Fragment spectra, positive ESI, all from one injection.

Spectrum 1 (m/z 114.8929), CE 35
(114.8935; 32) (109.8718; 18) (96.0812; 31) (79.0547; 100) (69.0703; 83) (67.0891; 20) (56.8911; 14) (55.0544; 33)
No confident match or formula. It comes off at 1241 s.

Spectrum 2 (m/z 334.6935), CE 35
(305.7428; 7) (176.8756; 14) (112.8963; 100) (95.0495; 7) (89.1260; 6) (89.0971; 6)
Reads as inorganic or metal-containing ion. This scan alone may not settle the call. It comes off at 1243 s.

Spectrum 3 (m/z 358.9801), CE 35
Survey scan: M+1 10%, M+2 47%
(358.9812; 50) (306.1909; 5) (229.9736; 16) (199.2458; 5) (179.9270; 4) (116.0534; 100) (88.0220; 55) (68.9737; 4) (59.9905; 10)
Probably not a sample metabolite as such: aluminium adduct ion, AlC15H8O7S+. It comes off at 1240 s.

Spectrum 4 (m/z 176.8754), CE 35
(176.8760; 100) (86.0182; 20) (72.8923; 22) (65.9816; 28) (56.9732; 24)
Reads as inorganic or metal-containing ion. It comes off at 1239 s.

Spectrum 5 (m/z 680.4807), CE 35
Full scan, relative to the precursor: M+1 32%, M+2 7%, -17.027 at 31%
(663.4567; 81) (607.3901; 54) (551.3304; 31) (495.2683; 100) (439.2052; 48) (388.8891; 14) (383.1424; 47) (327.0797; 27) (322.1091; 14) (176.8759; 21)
Likely formula C42H63O4P ([M+NH4]+, ion C42H67NO4P+). It comes off at 1241 s.
Candidates for C42H63O4P [M+NH4]+, with the chance of each: Tris(2,4-di-tert-butylphenyl)phosphate, CC(C)(C)c1ccc(OP(=O)(Oc2ccc(C(C)(C)C)cc2C(C)(C)C)Oc2ccc(C(C)(C)C)cc2C(C)(C)C)c(C(C)(C)C)c1: 30%; something else: 70%
Assigned peaks: m/z 663.4567 C42H64O4P+ (NH3 lost); m/z 551.3304 C34H48O4P+ (C8H19N lost); m/z 495.2683 C30H40O4P+ (C12H27N lost); m/z 439.2052 C26H32O4P+; m/z 383.1424 C22H24O4P+; m/z 327.0797 C18H16O4P+

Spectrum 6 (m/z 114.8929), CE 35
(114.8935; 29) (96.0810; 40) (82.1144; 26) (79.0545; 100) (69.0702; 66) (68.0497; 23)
No annotation. It comes off at 1245 s.

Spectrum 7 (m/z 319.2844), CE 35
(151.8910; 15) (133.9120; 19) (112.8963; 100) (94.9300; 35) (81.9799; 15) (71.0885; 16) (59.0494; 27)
Best ion formula, uncertain: C18H39O4+. Another ion of the same compound would help confirm this. Much of the strong signal is not assigned to this ion. The spectrum may be mixed. It comes off at 1241 s.

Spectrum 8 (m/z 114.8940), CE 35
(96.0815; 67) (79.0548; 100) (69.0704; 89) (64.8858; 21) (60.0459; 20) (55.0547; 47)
No confident match or formula. It comes off at 1243 s.

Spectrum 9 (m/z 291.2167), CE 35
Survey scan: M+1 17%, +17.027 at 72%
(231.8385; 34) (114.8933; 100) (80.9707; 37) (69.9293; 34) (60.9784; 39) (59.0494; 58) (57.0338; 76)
Best ion formula, uncertain: C15H31O5+. Much of the strong signal is not assigned to this ion. It comes off at 1242 s.

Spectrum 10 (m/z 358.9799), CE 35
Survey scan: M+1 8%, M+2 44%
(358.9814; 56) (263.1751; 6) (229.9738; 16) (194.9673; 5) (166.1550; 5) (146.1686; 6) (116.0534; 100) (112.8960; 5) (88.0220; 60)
Probably not a sample metabolite as such: aluminium adduct ion, AlC15H8O7S+. It comes off at 1245 s.

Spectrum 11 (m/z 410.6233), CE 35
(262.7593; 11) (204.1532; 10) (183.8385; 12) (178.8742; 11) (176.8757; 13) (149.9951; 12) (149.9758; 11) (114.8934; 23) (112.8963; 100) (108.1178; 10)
Reads as inorganic or metal-containing ion. This scan alone may not settle the call. It comes off at 1240 s.

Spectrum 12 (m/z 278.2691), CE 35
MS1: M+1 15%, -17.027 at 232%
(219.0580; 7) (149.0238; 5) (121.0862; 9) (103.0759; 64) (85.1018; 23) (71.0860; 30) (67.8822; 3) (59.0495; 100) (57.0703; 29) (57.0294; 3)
[M+NH4]+ of C15H32O3; a weak lead is 1-[2-(2-methoxyethoxy)ethoxy]decane, CCCCCCCCCCOCCOCCOC or something close to it. Class: Organooxygen compounds. It comes off at 1239 s.
Candidates for C15H32O3 [M+NH4]+, with the chance of each: 1-[2-(2-methoxyethoxy)ethoxy]decane, CCCCCCCCCCOCCOCCOC: 52%; 2-(1-decoxypropan-2-yloxy)ethanol, CCCCCCCCCCOCC(C)OCCO: 4%; something else: 44%
Assigned peaks: m/z 121.0862 C5H13O3+ (C10H23N lost); m/z 103.0759 C5H11O2+ (C10H25NO lost); m/z 85.1018 C6H13+ (C9H23NO3 lost); m/z 71.0860 C5H11+; m/z 59.0495 C3H7O+; m/z 57.0703 C4H9+

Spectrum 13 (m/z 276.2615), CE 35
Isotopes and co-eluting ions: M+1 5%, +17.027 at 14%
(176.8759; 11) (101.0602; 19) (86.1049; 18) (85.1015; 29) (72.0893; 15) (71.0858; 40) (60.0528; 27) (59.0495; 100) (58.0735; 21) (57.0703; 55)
Likely formula C16H34O3 ([M+H]+, ion C16H35O3+). The selected precursor is its M+1 isotope peak. It comes off at 1239 s.

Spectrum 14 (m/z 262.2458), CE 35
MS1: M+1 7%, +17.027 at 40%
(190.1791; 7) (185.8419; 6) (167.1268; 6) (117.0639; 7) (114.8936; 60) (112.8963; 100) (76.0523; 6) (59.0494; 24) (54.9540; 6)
Composition C15H33O3+; not identified further. The selected precursor is its M+1 isotope peak. It comes off at 1241 s.

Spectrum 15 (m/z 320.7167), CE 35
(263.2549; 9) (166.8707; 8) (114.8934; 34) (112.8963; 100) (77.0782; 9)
Reads as inorganic or metal-containing ion. It comes off at 1243 s.

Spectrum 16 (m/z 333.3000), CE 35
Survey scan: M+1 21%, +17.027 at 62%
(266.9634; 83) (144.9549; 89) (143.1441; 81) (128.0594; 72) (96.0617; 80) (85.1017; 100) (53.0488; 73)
Best ion formula, uncertain: C19H41O4+. Much of the strong signal is not assigned to this ion. It comes off at 1243 s.

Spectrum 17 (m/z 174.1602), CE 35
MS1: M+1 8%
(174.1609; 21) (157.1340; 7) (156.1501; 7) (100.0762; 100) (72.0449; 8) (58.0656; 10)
[M+H]+ of C8H19N3O; best candidate, uncertain: N-[3-(3-aminopropylamino)propyl]acetamide, CC(=O)NCCCNCCCN. Class: Carboxylic acids and derivatives. It comes off at 1239 s.
Candidates for C8H19N3O [M+H]+, with the chance of each: N-[3-(3-aminopropylamino)propyl]acetamide, CC(=O)NCCCNCCCN: 52%; something else: 48%
Assigned peaks: m/z 174.1609 precursor; m/z 157.1340 C8H17N2O+ (NH3 lost); m/z 156.1501 C8H18N3+ (H2O lost); m/z 100.0762 C5H10NO+ (C3H10N2 lost); m/z 72.0449 C3H6NO+ (C5H14N2 lost); m/z 58.0656 C3H8N+ (C5H12N2O lost)

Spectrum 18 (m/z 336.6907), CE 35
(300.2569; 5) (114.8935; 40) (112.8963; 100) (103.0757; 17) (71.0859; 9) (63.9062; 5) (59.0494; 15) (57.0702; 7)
Reads as inorganic or metal-containing ion. It comes off at 1241 s.

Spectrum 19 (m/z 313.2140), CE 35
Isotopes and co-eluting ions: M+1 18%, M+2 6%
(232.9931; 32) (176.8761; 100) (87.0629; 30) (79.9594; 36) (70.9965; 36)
Composition C16H34KO3+; not identified further. Another ion of the same compound would help confirm this. Much of the strong signal is not assigned to this ion. It comes off at 1242 s.

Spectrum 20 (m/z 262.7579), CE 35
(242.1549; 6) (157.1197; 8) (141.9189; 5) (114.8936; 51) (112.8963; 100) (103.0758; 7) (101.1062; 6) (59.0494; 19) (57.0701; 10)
Reads as inorganic or metal-containing ion. This scan alone may not settle the call. The spectrum may be mixed. It comes off at 1242 s.

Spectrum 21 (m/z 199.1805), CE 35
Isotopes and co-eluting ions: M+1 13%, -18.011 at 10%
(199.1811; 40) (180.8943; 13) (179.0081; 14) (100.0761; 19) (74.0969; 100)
Likely formula C11H22N2O ([M+H]+, ion C11H23N2O+). Class: Organic carbonic acids and derivatives. It comes off at 1243 s.
Candidates for C11H22N2O [M+H]+, with the chance of each: 3-cyclohexyl-1,1-diethylurea, CCN(CC)C(=O)NC1CCCCC1: 40%; something else: 60%
Assigned peaks: m/z 199.1811 precursor; m/z 100.0761 C5H10NO+ (C6H13N lost); m/z 74.0969 C4H12N+ (C7H11NO lost)

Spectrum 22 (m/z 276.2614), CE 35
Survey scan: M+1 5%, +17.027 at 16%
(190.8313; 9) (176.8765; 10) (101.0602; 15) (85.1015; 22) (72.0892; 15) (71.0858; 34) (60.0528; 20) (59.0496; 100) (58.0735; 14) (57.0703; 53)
Likely formula C16H34O3 ([M+H]+, ion C16H35O3+). The selected precursor is its M+1 isotope peak. It comes off at 1244 s.

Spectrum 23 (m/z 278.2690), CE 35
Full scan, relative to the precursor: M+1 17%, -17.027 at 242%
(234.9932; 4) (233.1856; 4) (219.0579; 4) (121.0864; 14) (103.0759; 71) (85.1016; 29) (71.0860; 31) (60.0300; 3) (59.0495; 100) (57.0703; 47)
[M+NH4]+ of C15H32O3; a weak lead is 1-[2-(2-methoxyethoxy)ethoxy]decane, CCCCCCCCCCOCCOCCOC or something close to it. Class: Organooxygen compounds. It comes off at 1244 s.
Candidates for C15H32O3 [M+NH4]+, with the chance of each: 1-[2-(2-methoxyethoxy)ethoxy]decane, CCCCCCCCCCOCCOCCOC: 52%; 2-(1-decoxypropan-2-yloxy)ethanol, CCCCCCCCCCOCC(C)OCCO: 4%; something else: 44%
Assigned peaks: m/z 121.0864 C5H13O3+ (C10H23N lost); m/z 103.0759 C5H11O2+ (C10H25NO lost); m/z 85.1016 C6H13+ (C9H23NO3 lost); m/z 71.0860 C5H11+; m/z 59.0495 C3H7O+; m/z 57.0703 C4H9+

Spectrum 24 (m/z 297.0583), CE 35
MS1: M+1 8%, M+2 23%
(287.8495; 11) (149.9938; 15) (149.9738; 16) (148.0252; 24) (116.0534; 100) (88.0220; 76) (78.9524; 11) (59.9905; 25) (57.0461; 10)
Best ion formula, uncertain: C9H17N2O5S2+. It comes off at 1243 s.
Assigned peaks: m/z 116.0534 C5H10NS+ (C4H7NO5S lost); m/z 88.0220 C3H6NS+; m/z 59.9905 CH2NS+

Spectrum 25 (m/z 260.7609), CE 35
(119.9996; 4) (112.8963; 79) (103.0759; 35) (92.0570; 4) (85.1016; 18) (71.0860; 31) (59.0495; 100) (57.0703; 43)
Unassigned. The spectrum may be mixed. It comes off at 1241 s.

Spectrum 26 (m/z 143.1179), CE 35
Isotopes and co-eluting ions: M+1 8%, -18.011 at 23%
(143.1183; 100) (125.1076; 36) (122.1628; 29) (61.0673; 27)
Composition C7H15N2O+; not identified further. It comes off at 1243 s.

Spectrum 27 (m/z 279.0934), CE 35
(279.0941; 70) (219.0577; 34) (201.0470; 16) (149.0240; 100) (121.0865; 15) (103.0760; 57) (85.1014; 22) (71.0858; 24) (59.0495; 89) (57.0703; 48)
Best ion formula, uncertain: C18H16OP+. The spectrum may be mixed. It comes off at 1242 s.

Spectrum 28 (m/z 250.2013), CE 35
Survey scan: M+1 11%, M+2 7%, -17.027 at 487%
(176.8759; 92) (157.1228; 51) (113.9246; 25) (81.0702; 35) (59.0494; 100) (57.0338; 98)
Best ion formula, uncertain: C12H28NO4+. It comes off at 1242 s.
Candidates for C12H24O4 [M+NH4]+, with the chance of each: C=CCOCC(C)OCC(C)OCC(C)O: 31%; 2-[2-(2-prop-2-enoxypropoxy)propoxy]propan-1-ol, C=CCOC(C)COC(C)COC(C)CO: 5%; something else: 64%
Assigned peaks: m/z 157.1228 C9H17O2+ (C3H11NO2 lost); m/z 81.0702 C6H9+ (C6H19NO4 lost); m/z 59.0494 C3H7O+ (C9H21NO3 lost); m/z 57.0338 C3H5O+ (C9H23NO3 lost)

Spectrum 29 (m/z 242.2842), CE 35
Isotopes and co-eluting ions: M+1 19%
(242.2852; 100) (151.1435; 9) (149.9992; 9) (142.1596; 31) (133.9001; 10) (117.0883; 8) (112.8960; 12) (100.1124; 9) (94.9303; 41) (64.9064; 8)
Composition C16H36N+; not identified further. This scan alone may not settle the call. It comes off at 1245 s.

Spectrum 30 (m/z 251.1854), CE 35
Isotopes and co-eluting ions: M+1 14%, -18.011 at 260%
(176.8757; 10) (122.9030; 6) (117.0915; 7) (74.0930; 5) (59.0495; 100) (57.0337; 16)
[M+H]+ of C12H26O5; best candidate, uncertain: Tetrapropylene glycol, CC(O)COC(C)COC(C)COC(C)CO. Class: Organooxygen compounds. It comes off at 1240 s.
Candidates for C12H26O5 [M+H]+, with the chance of each: Tetrapropylene glycol, CC(O)COC(C)COC(C)COC(C)CO: 53%; CC(O)COC(C)COCC(C)OCC(C)O: 6%; 1-[2-[2-(2-hydroxypropoxy)propoxy]propoxy]propan-2-ol, CC(O)COCC(C)OCC(C)OCC(C)O: 5%; CC(O)COCC(C)OC(C)COCC(C)O: 5%; 3-[3-[3-(3-hydroxypropoxy)propoxy]propoxy]propan-1-ol, OCCCOCCCOCCCOCCCO: 5%; something else: 26%
Assigned peaks: m/z 117.0915 C6H13O2+ (C6H14O3 lost); m/z 59.0495 C3H7O+ (C9H20O4 lost); m/z 57.0337 C3H5O+ (C9H22O4 lost)

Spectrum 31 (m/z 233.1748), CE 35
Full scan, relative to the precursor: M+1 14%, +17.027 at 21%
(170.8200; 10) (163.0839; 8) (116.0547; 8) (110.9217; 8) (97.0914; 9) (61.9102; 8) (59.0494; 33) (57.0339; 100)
Best ion formula, uncertain: C12H25O4+. It comes off at 1244 s.
Candidates, with the chance of each: CC=COCC(C)OCC(C)OCC(C)O as [M+H]+: 4%; Tetrapropylene glycol, CC(O)COC(C)COC(C)COC(C)CO as [M+H-H2O]+: 4%; CC=COC(C)COCC(C)OCC(C)O as [M+H]+ (in silico): 3%; something else: 89%
Assigned peaks: m/z 59.0494 C3H7O+ (C9H18O3 lost); m/z 57.0339 C3H5O+ (C9H20O3 lost)

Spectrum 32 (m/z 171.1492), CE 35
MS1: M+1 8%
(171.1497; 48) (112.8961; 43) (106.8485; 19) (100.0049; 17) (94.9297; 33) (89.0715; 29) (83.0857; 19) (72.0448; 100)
Likely formula C9H18N2O ([M+H]+, ion C9H19N2O+). It comes off at 1242 s.
Candidates for C9H18N2O [M+H]+, with the chance of each: 3-Cyclohexyl-1,1-dimethylurea, CN(C)C(=O)NC1CCCCC1: 49%; something else: 51%
Assigned peaks: m/z 171.1497 precursor; m/z 89.0715 C3H9N2O+ (C6H10 lost); m/z 83.0857 C6H11+ (C3H8N2O lost); m/z 72.0448 C3H6NO+ (C6H13N lost)

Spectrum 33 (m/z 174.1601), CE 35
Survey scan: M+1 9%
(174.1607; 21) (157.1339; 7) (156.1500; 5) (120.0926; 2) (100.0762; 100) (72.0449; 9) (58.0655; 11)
[M+H]+ of C8H19N3O; best candidate, uncertain: N-[3-(3-aminopropylamino)propyl]acetamide, CC(=O)NCCCNCCCN. Class: Carboxylic acids and derivatives. It comes off at 1244 s.
Candidates for C8H19N3O [M+H]+, with the chance of each: N-[3-(3-aminopropylamino)propyl]acetamide, CC(=O)NCCCNCCCN: 52%; something else: 48%
Assigned peaks: m/z 174.1607 precursor; m/z 157.1339 C8H17N2O+ (NH3 lost); m/z 156.1500 C8H18N3+ (H2O lost); m/z 100.0762 C5H10NO+ (C3H10N2 lost); m/z 72.0449 C3H6NO+ (C5H14N2 lost); m/z 58.0655 C3H8N+ (C5H12N2O lost)

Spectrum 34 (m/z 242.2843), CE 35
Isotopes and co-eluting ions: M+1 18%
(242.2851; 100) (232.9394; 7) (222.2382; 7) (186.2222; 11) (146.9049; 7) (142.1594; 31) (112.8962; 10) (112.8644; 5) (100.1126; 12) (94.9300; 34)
Composition C16H36N+; not identified further. It comes off at 1240 s.

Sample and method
Species: Vibrio cholerae
MS platform: Thermo Fusion Orbitrap
Study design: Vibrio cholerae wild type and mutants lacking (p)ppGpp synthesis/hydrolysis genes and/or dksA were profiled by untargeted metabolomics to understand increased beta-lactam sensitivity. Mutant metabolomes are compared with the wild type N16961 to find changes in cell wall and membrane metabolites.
Method: hilic pos
Material: bacterial cells
Strain: N16961 background
Run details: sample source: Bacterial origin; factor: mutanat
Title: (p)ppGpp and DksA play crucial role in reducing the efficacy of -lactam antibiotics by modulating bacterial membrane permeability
